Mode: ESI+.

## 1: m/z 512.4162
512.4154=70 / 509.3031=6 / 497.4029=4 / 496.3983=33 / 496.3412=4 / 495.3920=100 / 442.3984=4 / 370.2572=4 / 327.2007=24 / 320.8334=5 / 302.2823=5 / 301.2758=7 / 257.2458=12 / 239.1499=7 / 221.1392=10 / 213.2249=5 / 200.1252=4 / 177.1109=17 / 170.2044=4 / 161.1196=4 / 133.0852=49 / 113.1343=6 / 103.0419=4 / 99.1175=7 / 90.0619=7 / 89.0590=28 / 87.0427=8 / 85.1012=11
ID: Composition C26H58NO8+; not identified further. Confidence 0.99. It comes off at 6.7 min.

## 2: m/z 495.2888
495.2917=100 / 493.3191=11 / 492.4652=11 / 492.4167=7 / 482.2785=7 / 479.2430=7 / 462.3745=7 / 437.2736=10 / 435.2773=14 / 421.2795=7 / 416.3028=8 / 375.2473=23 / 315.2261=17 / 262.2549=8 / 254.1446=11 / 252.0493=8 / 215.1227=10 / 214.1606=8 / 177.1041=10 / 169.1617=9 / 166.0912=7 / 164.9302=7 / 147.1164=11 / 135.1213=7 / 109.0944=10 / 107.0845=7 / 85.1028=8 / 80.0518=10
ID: Losses from the precursor: C6H12O6 to 315.2261. By mass alone: 147.1164 C11H15+, 107.0845 C8H11+. No confident formula. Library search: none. It comes off at 6.7 min.

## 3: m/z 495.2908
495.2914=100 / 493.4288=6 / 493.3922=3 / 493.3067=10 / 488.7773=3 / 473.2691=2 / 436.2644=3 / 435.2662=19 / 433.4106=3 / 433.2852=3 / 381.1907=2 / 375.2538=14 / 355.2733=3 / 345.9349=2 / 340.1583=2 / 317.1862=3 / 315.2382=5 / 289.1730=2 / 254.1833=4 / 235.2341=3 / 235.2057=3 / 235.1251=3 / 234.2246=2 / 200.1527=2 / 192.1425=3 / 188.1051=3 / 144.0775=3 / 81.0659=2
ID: Ion formula probably C25H44NaO8+. A better scan would help confirm this. It comes off at 6.8 min.

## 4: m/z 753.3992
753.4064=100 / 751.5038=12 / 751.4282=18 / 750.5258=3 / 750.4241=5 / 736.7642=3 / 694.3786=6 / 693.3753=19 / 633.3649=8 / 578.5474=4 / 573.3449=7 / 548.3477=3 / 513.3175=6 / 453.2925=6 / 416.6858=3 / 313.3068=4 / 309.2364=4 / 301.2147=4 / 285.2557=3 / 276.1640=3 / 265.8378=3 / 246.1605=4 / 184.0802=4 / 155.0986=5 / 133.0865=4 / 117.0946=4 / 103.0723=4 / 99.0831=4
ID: Losses from the precursor: C2H4O2 to 693.3753. By mass alone: 133.0865 C6H13O3+. Often a marker: 133.0865 (polyethylene glycol unit); isomers are possible. No confident formula. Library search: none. It comes off at 6.8 min.

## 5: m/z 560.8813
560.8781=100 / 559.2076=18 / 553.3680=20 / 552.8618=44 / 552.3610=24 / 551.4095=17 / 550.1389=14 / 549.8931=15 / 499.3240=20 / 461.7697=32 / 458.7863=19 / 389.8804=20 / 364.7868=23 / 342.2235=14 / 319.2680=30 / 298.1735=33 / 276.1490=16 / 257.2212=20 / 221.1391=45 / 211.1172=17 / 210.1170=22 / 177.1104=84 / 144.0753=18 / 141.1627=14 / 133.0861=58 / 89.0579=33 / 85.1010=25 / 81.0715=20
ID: By mass alone: 141.1627 C10H21+, 133.0861 C6H13O3+, 85.1010 C6H13+. Often a marker: 133.0861 (polyethylene glycol unit); isomers are possible. No confident formula. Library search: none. It comes off at 6.8 min.

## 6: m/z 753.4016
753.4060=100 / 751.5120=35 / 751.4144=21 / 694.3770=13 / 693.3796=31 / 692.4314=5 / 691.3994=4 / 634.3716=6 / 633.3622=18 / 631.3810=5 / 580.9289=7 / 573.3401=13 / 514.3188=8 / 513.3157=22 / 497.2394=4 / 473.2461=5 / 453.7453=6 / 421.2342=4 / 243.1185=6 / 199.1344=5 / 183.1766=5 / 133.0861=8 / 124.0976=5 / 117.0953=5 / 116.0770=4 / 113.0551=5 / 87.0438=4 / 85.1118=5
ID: Losses from the precursor: C2H4O2 to 693.3796, C6H12O6 to 573.3401. By mass alone: 133.0861 C6H13O3+, 87.0438 C4H7O2+. Often a marker: 133.0861 (polyethylene glycol unit); isomers are possible. No confident formula. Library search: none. It comes off at 6.8 min.

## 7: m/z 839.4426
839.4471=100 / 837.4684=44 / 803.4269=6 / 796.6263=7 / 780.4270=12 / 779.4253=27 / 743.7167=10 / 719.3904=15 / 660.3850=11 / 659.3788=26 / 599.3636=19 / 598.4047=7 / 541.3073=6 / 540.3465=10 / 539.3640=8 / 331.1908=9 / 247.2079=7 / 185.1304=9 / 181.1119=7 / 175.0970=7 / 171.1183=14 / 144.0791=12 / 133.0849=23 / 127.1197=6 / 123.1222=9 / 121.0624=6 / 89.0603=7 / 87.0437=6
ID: Losses from the precursor: C6H12O6 to 659.3788. By mass alone: 89.0603 C4H9O2+, 87.0437 C4H7O2+. Often a marker: 89.0603 (polyethylene glycol unit); isomers are possible. No confident formula. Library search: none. It comes off at 6.8 min.

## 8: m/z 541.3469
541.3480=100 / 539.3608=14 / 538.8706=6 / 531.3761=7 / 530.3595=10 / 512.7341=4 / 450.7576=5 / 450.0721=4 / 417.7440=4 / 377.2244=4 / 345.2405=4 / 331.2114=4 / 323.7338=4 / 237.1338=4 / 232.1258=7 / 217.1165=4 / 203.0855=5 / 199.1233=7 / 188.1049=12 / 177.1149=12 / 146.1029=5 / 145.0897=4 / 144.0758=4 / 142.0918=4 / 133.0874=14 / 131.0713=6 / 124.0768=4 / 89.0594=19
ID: By mass alone: 144.0758 C5H10N3O2+, 89.0594 C4H9O2+. Often a marker: 89.0594 (polyethylene glycol unit); isomers are possible. No confident formula. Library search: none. It comes off at 6.8 min.

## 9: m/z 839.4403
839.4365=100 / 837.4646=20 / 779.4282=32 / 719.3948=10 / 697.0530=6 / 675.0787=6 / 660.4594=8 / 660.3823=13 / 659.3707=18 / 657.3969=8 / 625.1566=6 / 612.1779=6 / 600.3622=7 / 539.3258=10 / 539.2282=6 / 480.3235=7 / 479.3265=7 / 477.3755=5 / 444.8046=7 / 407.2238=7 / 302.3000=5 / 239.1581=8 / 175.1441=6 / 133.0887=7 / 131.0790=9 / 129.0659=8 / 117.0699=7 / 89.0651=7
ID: Ion formula probably C41H68NaO16+. A better scan would help confirm this. It comes off at 6.8 min.

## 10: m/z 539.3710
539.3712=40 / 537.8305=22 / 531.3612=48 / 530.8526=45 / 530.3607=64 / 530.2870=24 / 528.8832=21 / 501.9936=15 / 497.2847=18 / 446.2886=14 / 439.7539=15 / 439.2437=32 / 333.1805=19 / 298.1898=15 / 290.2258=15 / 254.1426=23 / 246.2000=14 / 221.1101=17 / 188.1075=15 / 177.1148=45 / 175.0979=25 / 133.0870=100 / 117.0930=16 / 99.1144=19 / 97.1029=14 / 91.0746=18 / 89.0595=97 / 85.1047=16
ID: By mass alone: 91.0746 C4H11O2+, 89.0595 C4H9O2+. Often a marker: 89.0595 (polyethylene glycol unit); isomers are possible. No confident formula. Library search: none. It comes off at 6.8 min.

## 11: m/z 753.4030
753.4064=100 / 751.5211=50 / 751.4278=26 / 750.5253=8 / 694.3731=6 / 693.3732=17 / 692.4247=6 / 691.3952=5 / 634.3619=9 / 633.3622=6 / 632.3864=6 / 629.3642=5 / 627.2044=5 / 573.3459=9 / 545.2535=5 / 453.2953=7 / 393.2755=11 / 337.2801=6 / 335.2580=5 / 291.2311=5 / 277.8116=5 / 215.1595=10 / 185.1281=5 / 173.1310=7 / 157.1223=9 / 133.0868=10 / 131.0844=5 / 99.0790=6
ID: By mass alone: 157.1223 C9H17O2+, 131.0844 C10H11+. No confident formula. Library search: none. It comes off at 6.8 min.

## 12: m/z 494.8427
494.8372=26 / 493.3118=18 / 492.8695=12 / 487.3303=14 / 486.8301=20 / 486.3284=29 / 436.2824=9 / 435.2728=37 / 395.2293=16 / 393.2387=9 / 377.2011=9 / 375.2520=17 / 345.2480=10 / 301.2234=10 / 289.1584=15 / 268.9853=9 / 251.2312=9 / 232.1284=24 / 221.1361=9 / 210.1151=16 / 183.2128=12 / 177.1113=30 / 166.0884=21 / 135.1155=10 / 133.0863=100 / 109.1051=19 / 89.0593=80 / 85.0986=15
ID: By mass alone: 133.0863 C6H13O3+, 89.0593 C4H9O2+. Often a marker: 133.0863 (polyethylene glycol unit), 89.0593 (polyethylene glycol unit); isomers are possible. No confident formula. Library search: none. It comes off at 6.8 min.

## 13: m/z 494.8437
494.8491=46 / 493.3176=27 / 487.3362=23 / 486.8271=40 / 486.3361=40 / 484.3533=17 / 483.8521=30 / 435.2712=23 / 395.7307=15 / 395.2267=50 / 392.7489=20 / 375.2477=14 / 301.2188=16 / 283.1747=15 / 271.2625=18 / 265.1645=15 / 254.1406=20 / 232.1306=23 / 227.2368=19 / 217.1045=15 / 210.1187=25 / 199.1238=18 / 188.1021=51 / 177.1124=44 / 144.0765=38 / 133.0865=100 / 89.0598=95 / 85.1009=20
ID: By mass alone: 133.0865 C6H13O3+, 89.0598 C4H9O2+, 85.1009 C6H13+. Often a marker: 133.0865 (polyethylene glycol unit), 89.0598 (polyethylene glycol unit); isomers are possible. No confident formula. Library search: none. It comes off at 6.8 min.

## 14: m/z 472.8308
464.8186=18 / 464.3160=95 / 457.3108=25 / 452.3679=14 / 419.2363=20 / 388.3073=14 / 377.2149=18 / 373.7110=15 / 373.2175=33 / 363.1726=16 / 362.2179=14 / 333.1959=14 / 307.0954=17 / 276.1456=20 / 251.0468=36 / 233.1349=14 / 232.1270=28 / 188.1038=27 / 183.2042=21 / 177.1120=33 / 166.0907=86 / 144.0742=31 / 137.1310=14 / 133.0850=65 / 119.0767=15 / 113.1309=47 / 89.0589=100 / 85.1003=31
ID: By mass alone: 89.0589 C4H9O2+, 85.1003 C6H13+. Often a marker: 89.0589 (polyethylene glycol unit); isomers are possible. No confident formula. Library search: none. It comes off at 6.8 min.

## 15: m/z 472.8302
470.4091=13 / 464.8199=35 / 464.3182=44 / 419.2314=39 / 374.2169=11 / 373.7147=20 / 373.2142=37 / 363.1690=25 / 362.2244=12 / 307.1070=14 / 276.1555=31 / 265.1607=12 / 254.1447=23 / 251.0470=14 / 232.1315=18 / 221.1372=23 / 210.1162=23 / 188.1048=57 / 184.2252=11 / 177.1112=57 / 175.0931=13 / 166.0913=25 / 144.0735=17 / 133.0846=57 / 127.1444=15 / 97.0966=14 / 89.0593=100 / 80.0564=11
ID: By mass alone: 89.0593 C4H9O2+. Often a marker: 89.0593 (polyethylene glycol unit); isomers are possible. No confident formula. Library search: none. It comes off at 6.9 min.

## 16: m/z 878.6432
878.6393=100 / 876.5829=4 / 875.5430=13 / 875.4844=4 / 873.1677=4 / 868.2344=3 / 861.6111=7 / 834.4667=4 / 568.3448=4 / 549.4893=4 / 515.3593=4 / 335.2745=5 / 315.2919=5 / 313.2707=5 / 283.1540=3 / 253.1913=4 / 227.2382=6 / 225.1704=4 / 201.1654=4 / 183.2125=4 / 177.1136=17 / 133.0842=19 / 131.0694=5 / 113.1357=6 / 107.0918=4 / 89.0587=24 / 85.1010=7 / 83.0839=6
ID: Ion formula probably C43H92NO16+. A better scan would help confirm this. It comes off at 6.9 min.

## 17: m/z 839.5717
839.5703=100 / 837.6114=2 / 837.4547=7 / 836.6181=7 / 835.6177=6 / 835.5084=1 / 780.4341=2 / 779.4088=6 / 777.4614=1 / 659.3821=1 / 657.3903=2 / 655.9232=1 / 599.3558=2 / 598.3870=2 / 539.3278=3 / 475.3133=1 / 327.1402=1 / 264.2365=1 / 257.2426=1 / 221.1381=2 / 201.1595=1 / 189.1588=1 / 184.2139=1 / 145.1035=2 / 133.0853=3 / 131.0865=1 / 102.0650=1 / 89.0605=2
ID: Ion formula probably C41H84NaO15+. Another ion of the same compound would help confirm this. It comes off at 6.9 min.

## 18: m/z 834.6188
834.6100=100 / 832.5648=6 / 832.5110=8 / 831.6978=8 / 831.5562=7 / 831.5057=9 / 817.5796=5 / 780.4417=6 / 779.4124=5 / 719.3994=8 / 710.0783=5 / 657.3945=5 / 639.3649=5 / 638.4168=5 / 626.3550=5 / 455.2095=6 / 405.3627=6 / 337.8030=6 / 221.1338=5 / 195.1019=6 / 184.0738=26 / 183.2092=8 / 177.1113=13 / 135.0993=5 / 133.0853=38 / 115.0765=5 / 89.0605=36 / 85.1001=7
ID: By mass alone: 89.0605 C4H9O2+, 85.1001 C6H13+. Often a marker: 89.0605 (polyethylene glycol unit); isomers are possible. No confident formula. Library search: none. It comes off at 6.9 min.

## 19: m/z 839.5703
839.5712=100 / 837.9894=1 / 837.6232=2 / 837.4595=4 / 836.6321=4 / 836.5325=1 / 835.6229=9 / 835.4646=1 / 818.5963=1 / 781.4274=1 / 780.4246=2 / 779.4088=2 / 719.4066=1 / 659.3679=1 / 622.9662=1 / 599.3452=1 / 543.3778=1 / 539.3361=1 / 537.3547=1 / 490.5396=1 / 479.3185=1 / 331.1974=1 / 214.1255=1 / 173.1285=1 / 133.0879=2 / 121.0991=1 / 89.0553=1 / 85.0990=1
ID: Ion formula probably C41H84NaO15+. Another ion of the same compound would help confirm this. It comes off at 6.9 min.

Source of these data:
Organism or sample type: Homo sapiens
Mass spectrometer: maXis impact HD
Sample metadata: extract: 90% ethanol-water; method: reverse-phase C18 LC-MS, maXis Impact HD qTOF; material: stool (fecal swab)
Project: American Gut Phase 1 - Metabolomics
